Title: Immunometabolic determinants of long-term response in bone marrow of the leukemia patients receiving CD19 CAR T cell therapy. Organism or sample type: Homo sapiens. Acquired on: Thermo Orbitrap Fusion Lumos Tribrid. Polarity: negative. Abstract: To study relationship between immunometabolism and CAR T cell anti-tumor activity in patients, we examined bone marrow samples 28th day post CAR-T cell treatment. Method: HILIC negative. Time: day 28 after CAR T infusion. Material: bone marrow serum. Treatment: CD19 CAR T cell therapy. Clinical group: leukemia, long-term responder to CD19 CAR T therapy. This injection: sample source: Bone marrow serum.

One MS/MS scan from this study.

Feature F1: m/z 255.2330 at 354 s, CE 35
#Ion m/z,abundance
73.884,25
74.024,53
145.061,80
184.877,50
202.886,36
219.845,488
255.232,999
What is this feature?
Best ion formula, uncertain: C16H31O2-.
